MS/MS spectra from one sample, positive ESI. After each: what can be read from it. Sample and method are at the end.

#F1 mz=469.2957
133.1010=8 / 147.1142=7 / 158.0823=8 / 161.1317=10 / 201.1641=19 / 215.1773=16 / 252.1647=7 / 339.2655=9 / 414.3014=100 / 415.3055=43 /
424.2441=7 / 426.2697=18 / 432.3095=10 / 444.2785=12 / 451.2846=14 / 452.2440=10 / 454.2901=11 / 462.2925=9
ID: Precursor loses H2O to 451.2846. By mass alone: 133.1010 C10H13+. It comes off at 281 s.

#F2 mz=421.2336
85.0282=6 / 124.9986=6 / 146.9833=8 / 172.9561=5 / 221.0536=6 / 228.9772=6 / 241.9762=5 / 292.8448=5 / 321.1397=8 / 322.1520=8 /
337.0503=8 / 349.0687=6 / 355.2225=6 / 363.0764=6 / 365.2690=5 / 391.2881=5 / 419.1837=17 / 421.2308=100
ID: Ion formula C18H39NaO7P+; adduct and structure open. A better scan would help confirm this. It comes off at 359 s.

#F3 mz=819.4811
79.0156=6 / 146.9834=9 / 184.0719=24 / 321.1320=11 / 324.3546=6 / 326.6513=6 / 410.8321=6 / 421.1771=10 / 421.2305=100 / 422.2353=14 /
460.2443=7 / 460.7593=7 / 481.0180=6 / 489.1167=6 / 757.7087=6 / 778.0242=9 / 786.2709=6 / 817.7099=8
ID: Unknown. It comes off at 357 s.

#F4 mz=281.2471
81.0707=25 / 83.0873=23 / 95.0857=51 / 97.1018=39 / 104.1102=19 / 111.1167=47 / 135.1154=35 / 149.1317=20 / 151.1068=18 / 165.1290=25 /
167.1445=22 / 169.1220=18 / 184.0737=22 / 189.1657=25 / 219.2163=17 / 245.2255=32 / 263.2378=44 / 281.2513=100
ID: Ranked ion formulas (unconfirmed): C18H33O2+ 0.82. Under C18H33O2+: fragment formulas: 263.2378 C18H31O+, 169.1220 C10H17O2+, 149.1317 C11H17+, 111.1167 C8H15+, 97.1018 C7H13+, 95.0857 C7H11+, 81.0707 C6H9+. Precursor loses H2O to 263.2378, 2 H2O to 245.2255. It comes off at 353 s.

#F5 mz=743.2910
224.0114=7 / 227.1075=6 <C15H15O2+> / 241.1285=11 <C9H21O7+> / 271.1443=10 <C16H19N2O2+> / 290.9265=6 / 299.1367=100 <C14H21NO6+•> / 300.1392=8 / 328.8990=6 / 338.0954=6 / 371.8969=8 /
416.1714=6 <C22H26NO7+> / 418.1108=8 <C15H20N3O11+> / 456.8561=6 / 457.1572=56 <C18H25N4O10+> / 458.1674=17 <C20H28NO11+> / 461.2024=35 / 462.1930=9 <C27H28NO6+> / 635.0212=8
ID: Best ion formula, uncertain: C39H43N4O11+. Class: Tetrapyrroles and derivatives. It comes off at 293 s.

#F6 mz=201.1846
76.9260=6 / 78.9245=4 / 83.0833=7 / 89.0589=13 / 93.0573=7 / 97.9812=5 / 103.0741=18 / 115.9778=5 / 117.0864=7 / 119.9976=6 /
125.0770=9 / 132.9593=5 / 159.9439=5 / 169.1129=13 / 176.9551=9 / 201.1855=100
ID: Ion formula C12H25O2+; adduct and structure open. A better scan would help confirm this. It comes off at 367 s.

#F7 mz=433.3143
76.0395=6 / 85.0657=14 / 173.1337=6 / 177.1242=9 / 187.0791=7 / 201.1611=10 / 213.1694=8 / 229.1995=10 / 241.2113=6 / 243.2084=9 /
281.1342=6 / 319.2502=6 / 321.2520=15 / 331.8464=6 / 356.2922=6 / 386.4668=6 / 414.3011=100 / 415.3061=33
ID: Best ion formula, uncertain: C26H42NO4+. The selected precursor is its M+1 isotope peak. It comes off at 284 s.

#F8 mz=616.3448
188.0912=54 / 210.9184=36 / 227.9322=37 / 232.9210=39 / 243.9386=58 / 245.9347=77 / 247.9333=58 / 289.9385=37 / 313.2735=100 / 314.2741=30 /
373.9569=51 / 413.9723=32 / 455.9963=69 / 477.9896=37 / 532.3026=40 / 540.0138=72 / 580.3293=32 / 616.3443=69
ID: Ion formula C27H55NO12P+; adduct and structure open. A better scan would help confirm this. Much of the strong signal is not assigned to this ion. It comes off at 337 s.

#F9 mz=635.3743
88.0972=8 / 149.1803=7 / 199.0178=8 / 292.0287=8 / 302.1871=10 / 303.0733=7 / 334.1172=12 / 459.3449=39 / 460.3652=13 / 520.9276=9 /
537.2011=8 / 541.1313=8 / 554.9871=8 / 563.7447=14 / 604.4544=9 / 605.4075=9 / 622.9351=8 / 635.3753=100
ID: Best ion formula, uncertain: C33H56NaO10+. A better scan would help confirm this. It comes off at 290 s.

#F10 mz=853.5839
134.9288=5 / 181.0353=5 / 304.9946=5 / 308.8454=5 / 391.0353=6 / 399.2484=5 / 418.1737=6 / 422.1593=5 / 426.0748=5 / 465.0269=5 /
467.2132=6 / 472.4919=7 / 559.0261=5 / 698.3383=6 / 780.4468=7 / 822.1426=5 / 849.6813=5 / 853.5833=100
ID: Best ion formula, uncertain: C42H86NaO15+. This ion alone may not settle the call. It comes off at 356 s.

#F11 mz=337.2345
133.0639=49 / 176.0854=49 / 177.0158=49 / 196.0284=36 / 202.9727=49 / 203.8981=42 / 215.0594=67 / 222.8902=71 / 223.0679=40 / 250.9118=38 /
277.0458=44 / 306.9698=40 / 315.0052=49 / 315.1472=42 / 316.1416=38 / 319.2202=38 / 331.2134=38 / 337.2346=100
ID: Best ion formula, uncertain: C18H34NaO4+. This ion alone may not settle the call. It comes off at 305 s.

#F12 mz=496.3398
184.0731=100 <C5H15NO4P+> / 185.0760=12 / 496.3402=31 <C24H51NO7P+ precursor>
ID: Ion formula C24H51NO7P+; adduct and structure open. A better scan would help confirm this. It comes off at 356 s.

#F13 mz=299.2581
81.0682=23 / 83.0861=45 <C6H11+> / 95.0868=37 / 97.1007=53 <C7H13+> / 107.0844=33 / 111.1175=36 <C8H15+> / 121.1011=23 <C9H13+> / 133.0973=22 / 135.1162=25 <C10H15+> / 147.1188=38 /
149.1310=23 / 153.1268=20 <C10H17O+> / 163.1486=31 <C12H19+> / 175.1486=23 / 193.1637=20 / 245.2261=42 <C18H29+ loss of 3 H2O> / 263.2370=83 <C18H31O+ loss of 2 H2O> / 281.2481=100 <C18H33O2+ loss of H2O>
ID: Ion formula C18H35O3+; adduct and structure open. It comes off at 353 s.

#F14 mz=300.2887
82.0646=4 <C5H8N+> / 88.0784=8 / 126.1265=7 / 133.0599=5 / 154.9375=5 / 185.0901=5 / 210.9340=6 / 225.0906=6 / 228.1879=5 / 242.1071=4 /
255.0370=8 / 263.2329=5 / 266.2653=7 / 275.0567=5 / 277.0743=5 / 282.2801=100 <C18H36NO+ loss of H2O> / 283.2784=27 / 296.9696=5
ID: Best ion formula, uncertain: C18H38NO2+. It comes off at 324 s.

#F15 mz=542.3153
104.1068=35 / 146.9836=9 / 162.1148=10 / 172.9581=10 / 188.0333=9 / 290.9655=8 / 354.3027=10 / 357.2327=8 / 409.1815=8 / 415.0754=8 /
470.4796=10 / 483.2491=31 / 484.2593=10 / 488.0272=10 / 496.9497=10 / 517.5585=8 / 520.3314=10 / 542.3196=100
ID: By mass alone: 104.1068 C5H14NO+. Commonly read as 104.1068 (choline), though other structures fit. It comes off at 350 s.

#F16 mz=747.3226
253.1351=12 / 299.1402=100 <C17H19N2O3+> / 300.1433=20 / 323.1440=9 / 341.6722=7 / 414.2949=7 / 416.3361=7 / 441.0315=7 / 461.1571=9 <C22H25N2O9+> / 461.1936=58 <C23H29N2O8+> /
475.8711=7 / 538.7039=7 / 542.1023=7 / 560.7823=7 / 585.2668=14 <C30H39N3O9+•> / 662.9128=9 / 672.1102=8 / 676.1846=7
ID: Best ion formula, uncertain: C39H47N4O11+. A better scan would help confirm this. It comes off at 288 s.
Structure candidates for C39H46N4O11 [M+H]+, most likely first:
- 25% C=CC1=C(C)C(=Cc2[nH]c(Cc3[nH]c(C=C4NC(=O)C(C)=C4C=C)c(C)c3CCC(=O)OCC3OC(O)C(O)C(O)C3O)c(CCC(=O)O)c2C)NC1=O
- 13% C=CC1=C(C)C(=Cc2[nH]c(Cc3[nH]c(C=C4NC(=O)C(C)=C4C=C)c(C)c3CCC(=O)O)c(CCC(=O)OC3OC(CO)C(O)C(O)C3O)c2C)NC1=O
- 62% other

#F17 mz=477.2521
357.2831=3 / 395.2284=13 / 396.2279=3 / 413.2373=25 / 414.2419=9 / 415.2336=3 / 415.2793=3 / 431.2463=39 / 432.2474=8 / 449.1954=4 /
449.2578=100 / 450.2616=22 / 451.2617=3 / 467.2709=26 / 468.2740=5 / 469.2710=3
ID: Precursor loses CO to 449.2578, CH2O2 to 431.2463, CH2O2 + H2O to 413.2373. It comes off at 311 s.

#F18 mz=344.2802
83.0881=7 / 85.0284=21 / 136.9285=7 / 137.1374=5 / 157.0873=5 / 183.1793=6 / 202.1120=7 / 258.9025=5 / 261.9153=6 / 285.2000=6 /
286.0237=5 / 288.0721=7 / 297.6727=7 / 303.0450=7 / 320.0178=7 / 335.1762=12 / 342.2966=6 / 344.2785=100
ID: Ion formula C19H38NO4+; adduct and structure open. A better scan would help confirm this. It comes off at 296 s.

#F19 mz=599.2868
104.1077=15 <C5H14NO+> / 122.0574=7 / 212.1360=10 / 222.0906=7 <C15H12NO+> / 225.0995=9 / 285.1600=12 <C17H21N2O2+> / 313.1546=100 <C18H21N2O3+> / 314.1595=25 / 315.1418=8 / 384.9013=6 /
393.9918=8 / 435.4681=7 / 486.9822=7 / 534.0176=7 / 556.7939=7 / 596.3961=11 / 597.2710=7 / 597.3980=6
ID: Best ion formula, uncertain: C34H39N4O6+. It comes off at 370 s.

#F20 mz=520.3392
184.0724=100 <C9H12O4+•> / 185.0752=8 / 520.3384=39 <C26H51NO7P+ precursor>
ID: Ion formula C26H51NO7P+; adduct and structure open. A better scan would help confirm this. It comes off at 343 s.

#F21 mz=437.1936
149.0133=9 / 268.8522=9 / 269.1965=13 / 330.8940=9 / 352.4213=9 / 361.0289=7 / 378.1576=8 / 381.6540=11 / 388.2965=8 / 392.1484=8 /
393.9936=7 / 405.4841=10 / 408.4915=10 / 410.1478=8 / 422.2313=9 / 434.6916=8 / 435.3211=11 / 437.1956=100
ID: Best ion formula, uncertain: C24H30NaO6+. This ion alone may not settle the call. It comes off at 302 s.

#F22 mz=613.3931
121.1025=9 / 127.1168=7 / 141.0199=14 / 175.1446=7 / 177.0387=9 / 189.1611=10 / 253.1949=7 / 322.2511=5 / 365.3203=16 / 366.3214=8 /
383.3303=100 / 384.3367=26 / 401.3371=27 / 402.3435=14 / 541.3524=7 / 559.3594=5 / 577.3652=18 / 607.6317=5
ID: Ion formula C33H57O10+; adduct and structure open. A better scan would help confirm this. It comes off at 290 s.

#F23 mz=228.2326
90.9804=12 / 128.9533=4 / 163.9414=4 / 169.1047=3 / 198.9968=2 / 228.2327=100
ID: Best ion formula, uncertain: C14H30NO+. A better scan would help confirm this. It comes off at 374 s.

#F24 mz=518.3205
86.0964=16 <C5H12N+> / 104.1071=51 <C5H14NO+> / 146.9819=16 <C2H5NaO4P+> / 184.0728=79 / 228.9930=10 / 262.0836=8 / 273.0491=7 / 299.2029=7 / 313.2790=10 / 314.2724=9 /
339.2913=7 / 341.6574=7 / 459.2473=61 <C21H41NaO7P+ loss of C3H9N> / 460.2419=8 / 478.3277=9 / 515.3136=19 / 515.8155=22 / 518.3224=100
ID: Best ion formula, uncertain: C24H50NNaO7P+. Class: Glycerophospholipids. It comes off at 366 s.

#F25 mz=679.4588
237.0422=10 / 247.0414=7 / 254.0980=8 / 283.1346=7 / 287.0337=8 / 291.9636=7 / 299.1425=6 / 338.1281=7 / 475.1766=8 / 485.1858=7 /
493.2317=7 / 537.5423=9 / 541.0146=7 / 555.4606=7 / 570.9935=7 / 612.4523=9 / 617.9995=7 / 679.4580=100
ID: Best ion formula, uncertain: C33H68NaO12+. This ion alone may not settle the call. It comes off at 307 s.

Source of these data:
Species: Homo sapiens
Acquired on: impact
Run details: method: C18 reverse phase, ESI positive, Maxis Impact HD; time: day 0; clinical group: healthy; material: feces; extract: ethanol-water (9:1)
Data set: Malawi Legume Study
